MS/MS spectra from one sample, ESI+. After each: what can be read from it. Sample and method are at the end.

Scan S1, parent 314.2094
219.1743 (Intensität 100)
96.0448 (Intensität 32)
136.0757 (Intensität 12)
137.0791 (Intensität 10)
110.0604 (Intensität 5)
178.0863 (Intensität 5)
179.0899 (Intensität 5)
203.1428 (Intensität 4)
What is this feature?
Ion C18H29NNaO2+, likely [M+Na]+ of C18H29NO2; structure open. Class: Benzene and substituted derivatives. Observed at 4.9 min.
Peak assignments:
- 96.0448 = C5H6NO+
- 110.0604 = C6H8NO+
- 136.0757 = C8H10NO+ (C10H19NaO lost)
- 178.0863 = C10H12NO2+ (C8H17Na lost)
- 219.1743 = C15H23O+ (C3H6NNaO lost)

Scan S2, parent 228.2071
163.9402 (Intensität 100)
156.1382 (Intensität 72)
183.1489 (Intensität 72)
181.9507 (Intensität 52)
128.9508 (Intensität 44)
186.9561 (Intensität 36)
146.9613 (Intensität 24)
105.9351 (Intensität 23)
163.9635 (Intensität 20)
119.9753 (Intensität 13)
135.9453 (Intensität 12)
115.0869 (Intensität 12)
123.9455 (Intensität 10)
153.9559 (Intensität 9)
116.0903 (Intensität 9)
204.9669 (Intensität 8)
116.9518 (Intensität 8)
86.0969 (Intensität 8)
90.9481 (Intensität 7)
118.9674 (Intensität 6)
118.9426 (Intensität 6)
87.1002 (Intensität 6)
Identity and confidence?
Reads as inorganic or metal-containing ion. Observed at 4.5 min.

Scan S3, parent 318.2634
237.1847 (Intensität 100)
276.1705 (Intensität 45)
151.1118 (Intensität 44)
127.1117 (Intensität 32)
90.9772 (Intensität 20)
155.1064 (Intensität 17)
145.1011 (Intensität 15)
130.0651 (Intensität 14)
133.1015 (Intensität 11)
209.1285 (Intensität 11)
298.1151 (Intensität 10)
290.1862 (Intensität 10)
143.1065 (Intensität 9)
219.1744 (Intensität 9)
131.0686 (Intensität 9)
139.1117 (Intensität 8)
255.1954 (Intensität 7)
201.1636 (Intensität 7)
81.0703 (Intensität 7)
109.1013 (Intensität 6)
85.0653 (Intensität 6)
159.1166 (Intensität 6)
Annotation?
Ion C17H36NO4+, likely [M+NH4]+ of C17H32O4; structure open. Observed at 4.4 min.
Peak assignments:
- 81.0703 = C6H9+
- 85.0653 = C5H9O+
- 109.1013 = C8H13+
- 127.1117 = C8H15O+ (C9H21NO3 lost)
- 133.1015 = C10H13+ (C7H23NO4 lost)
- 139.1117 = C9H15O+ (C8H21NO3 lost)
- 143.1065 = C8H15O2+ (C9H21NO2 lost)
- 145.1011 = C11H13+ (C6H23NO4 lost)
- 151.1118 = C10H15O+ (C7H21NO3 lost)
- 155.1064 = C9H15O2+ (C8H21NO2 lost)
- 159.1166 = C12H15+ (C5H21NO4 lost)
- 201.1636 = C15H21+ (C2H15NO4 lost)
- 219.1744 = C15H23O+ (C2H13NO3 lost)
- 237.1847 = C15H25O2+ (C2H11NO2 lost)
- 255.1954 = C15H27O3+ (C2H9NO lost)

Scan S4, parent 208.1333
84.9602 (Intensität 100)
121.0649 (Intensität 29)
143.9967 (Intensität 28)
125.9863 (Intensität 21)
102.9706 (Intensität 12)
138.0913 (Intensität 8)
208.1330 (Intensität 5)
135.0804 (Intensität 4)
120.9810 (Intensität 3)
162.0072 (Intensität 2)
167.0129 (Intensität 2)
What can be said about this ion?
The ion is C12H18NO2+. Some main peaks are unassigned, so the spectrum may be mixed. Observed at 4.8 min.

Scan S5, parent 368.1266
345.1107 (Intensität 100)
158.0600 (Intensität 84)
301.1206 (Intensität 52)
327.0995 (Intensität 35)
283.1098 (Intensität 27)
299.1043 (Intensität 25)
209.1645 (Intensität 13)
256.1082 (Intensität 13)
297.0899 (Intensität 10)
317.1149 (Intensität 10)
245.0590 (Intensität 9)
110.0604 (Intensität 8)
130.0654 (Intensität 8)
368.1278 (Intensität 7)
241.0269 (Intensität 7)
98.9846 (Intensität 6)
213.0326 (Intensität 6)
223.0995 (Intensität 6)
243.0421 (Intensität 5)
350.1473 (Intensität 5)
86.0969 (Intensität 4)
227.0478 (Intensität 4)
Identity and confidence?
Best ion formula, uncertain: C19H23KNO4+. Another ion of the same compound would help confirm this. Observed at 4.3 min.
Peak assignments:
- 86.0969 = C5H12N+
- 98.9846 = C2H4KO2+
- 110.0604 = C6H8NO+
- 130.0654 = C9H8N+
- 158.0600 = C10H8NO+
- 213.0326 = C11H10KO2+ (C8H13NO2 lost)
- 241.0269 = C12H10KO3+ (C7H13NO lost)
- 243.0421 = C12H12KO3+ (C7H11NO lost)
- 245.0590 = C12H14KO3+ (C7H9NO lost)
- 283.1098 = C16H20KO2+ (C3H3NO2 lost)
- 297.0899 = C16H18KO3+ (C3H5NO lost)
- 299.1043 = C16H20KO3+ (C3H3NO lost)
- 301.1206 = C16H22KO3+ (C3HNO lost)
- 327.0995 = C17H20KO4+ (C2H3N lost)
- 368.1278 = C19H23KNO4+ (precursor)

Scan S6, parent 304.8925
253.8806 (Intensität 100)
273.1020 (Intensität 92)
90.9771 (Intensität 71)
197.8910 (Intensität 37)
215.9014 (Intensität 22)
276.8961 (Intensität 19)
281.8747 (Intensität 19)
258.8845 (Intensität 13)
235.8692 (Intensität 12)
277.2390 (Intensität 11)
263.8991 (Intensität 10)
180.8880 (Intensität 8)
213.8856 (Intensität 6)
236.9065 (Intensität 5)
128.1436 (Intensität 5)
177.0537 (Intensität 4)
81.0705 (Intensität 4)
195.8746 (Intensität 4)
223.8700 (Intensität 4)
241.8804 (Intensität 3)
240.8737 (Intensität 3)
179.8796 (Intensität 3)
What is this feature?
Reads as inorganic or metal-containing ion. Observed at 4.8 min.

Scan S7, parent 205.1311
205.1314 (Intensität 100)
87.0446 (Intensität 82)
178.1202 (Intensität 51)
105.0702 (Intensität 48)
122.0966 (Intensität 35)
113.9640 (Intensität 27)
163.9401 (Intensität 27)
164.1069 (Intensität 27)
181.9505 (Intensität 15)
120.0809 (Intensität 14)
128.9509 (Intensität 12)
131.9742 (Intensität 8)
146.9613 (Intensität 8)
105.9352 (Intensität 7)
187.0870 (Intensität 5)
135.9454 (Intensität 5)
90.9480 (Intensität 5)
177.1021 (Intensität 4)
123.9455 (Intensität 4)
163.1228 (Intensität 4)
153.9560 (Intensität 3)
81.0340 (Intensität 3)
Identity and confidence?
Reads as inorganic or metal-containing ion. A better scan would help confirm this. Observed at 4.5 min.

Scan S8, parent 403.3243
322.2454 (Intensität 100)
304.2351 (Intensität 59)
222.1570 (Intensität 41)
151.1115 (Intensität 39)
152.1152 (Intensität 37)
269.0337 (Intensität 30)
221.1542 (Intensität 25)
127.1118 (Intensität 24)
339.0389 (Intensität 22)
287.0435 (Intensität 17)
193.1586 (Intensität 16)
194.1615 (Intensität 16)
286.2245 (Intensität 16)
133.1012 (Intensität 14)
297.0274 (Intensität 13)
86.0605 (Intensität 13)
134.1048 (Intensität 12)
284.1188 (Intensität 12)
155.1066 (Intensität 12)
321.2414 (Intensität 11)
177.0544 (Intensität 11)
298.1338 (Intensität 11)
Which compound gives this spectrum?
By mass alone: 133.1012 C10H13+, 86.0605 C4H8NO+. Observed at 5.0 min.

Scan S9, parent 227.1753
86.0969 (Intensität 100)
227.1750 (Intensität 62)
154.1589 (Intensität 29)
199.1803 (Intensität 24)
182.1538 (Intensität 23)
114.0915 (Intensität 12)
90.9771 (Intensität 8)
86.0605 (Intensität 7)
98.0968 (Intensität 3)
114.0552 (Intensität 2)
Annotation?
[M+H]+ of C12H22N2O2; a weak lead is Cyclo(L-leucyl-leucyl), CC(C)CC1NC(=O)C(CC(C)C)NC1=O or something close to it. Class: Carboxylic acids and derivatives. Observed at 4.3 min.
Structure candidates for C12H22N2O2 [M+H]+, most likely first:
- Cyclo(L-leucyl-leucyl), CC(C)CC1NC(=O)C(CC(C)C)NC1=O, p=0.50
- Cyclo-(Leu-Ile), CCC(C)C1N=C(O)C(CC(C)C)N=C1O, p=0.04
- other, p=0.46
Peak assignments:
- 86.0605 = C4H8NO+ (C8H15NO lost)
- 86.0969 = C5H12N+ (C7H11NO2 lost)
- 114.0915 = C6H12NO+ (C6H11NO lost)
- 154.1589 = C10H20N+ (C2H3NO2 lost)
- 182.1538 = C11H20NO+ (CH3NO lost)
- 199.1803 = C11H23N2O+ (CO lost)
- 227.1750 = C12H23N2O2+ (precursor)

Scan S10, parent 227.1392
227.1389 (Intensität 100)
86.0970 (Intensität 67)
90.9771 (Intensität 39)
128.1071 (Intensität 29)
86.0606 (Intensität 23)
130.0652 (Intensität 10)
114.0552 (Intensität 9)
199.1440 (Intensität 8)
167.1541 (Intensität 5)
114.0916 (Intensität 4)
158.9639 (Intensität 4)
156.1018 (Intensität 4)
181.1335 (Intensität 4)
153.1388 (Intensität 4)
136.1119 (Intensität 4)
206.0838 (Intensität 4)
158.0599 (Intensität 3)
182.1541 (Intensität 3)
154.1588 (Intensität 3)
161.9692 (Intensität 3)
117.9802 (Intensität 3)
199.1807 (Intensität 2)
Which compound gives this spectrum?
[M+H]+ of C11H18N2O3; a weak lead is cyclo(L-Leu-L-4-Hyp), CC(C)CC1NC(=O)C2CC(O)CN2C1=O or something close to it. Class: Carboxylic acids and derivatives. Observed at 4.7 min.
Peak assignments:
- 86.0606 = C4H8NO+ (C7H11NO2 lost)
- 86.0970 = C5H12N+ (C6H7NO3 lost)
- 114.0552 = C5H8NO2+ (C6H11NO lost)
- 114.0916 = C6H12NO+ (C5H7NO2 lost)
- 128.1071 = C7H14NO+ (C4H5NO2 lost)
- 130.0652 = C9H8N+ (C2H11NO3 lost)
- 136.1119 = C9H14N+ (C2H5NO3 lost)
- 153.1388 = C9H17N2+ (C2H2O3 lost)
- 156.1018 = C8H14NO2+ (C3H5NO lost)
- 181.1335 = C10H17N2O+ (CH2O2 lost)
- 199.1440 = C10H19N2O2+ (CO lost)
- 227.1389 = C11H19N2O3+ (precursor)

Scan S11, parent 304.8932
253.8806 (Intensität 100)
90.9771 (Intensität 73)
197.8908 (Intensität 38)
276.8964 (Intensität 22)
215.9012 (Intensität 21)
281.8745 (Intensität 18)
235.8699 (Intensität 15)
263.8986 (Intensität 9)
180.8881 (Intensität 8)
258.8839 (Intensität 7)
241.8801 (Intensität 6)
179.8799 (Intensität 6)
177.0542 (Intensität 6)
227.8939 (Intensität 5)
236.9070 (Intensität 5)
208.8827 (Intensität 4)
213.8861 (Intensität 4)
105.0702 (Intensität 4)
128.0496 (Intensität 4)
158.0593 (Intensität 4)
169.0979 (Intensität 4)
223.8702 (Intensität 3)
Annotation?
Reads as inorganic or metal-containing ion. Observed at 4.4 min.

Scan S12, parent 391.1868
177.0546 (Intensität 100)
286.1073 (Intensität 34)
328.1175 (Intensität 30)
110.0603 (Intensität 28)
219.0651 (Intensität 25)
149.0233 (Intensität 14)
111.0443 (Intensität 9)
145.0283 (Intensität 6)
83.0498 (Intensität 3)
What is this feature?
Best ion formula, uncertain: C20H27N2O6+. A better scan would help confirm this. Observed at 4.8 min.
Peak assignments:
- 110.0603 = C6H8NO+
- 111.0443 = C6H7O2+
- 145.0283 = C9H5O2+
- 149.0233 = C8H5O3+
- 177.0546 = C10H9O3+
- 219.0651 = C12H11O4+ (C8H16N2O2 lost)
- 286.1073 = C16H16NO4+ (C4H11NO2 lost)
- 328.1175 = C18H18NO5+ (C2H9NO lost)

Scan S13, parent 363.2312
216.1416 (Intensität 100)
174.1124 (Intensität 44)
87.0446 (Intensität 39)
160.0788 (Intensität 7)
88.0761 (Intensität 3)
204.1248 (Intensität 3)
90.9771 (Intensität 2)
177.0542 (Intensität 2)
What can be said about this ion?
By mass alone: 87.0446 C4H7O2+. Ranked ion formulas (unconfirmed): C17H35N2O4S+ 0.30. Observed at 4.8 min.

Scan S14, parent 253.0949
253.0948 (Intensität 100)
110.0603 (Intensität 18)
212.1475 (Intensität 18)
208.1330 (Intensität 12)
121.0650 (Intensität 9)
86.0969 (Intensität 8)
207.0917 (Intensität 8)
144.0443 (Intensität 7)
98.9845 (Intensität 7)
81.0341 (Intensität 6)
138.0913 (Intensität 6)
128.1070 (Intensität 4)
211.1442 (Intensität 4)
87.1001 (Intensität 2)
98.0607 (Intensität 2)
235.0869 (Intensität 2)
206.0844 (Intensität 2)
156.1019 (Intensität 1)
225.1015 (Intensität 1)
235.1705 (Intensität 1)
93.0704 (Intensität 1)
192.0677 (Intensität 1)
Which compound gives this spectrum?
The ion is C13H14N2NaO2+. Another ion of the same compound would help confirm this. Observed at 4.3 min.

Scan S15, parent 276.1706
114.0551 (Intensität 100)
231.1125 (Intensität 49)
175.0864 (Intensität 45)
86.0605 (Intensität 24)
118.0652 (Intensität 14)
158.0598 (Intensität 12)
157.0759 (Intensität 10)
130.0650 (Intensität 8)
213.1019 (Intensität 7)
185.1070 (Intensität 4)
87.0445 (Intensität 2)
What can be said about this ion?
Best ion formula, uncertain: C15H22N3O2+. Observed at 4.2 min.
Peak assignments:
- 86.0605 = C4H8NO+ (C11H14N2O lost)
- 114.0551 = C5H8NO2+ (C10H14N2 lost)
- 118.0652 = C8H8N+ (C7H14N2O2 lost)
- 130.0650 = C9H8N+ (C6H14N2O2 lost)
- 157.0759 = C10H9N2+ (C5H13NO2 lost)
- 158.0598 = C10H8NO+ (C5H14N2O lost)
- 175.0864 = C10H11N2O+ (C5H11NO lost)
- 185.1070 = C12H13N2+ (C3H9NO2 lost)
- 213.1019 = C13H13N2O+ (C2H9NO lost)
- 231.1125 = C13H15N2O2+ (C2H7N lost)

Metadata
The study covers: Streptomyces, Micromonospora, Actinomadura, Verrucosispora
MS platform: Q Exactive
Strain: PTE-012
Time: 7 days
Method: Q Exactive, C18, positive mode
Medium: medium A1
Material: bacterial culture crude extract
Extract: ethyl acetate
Study: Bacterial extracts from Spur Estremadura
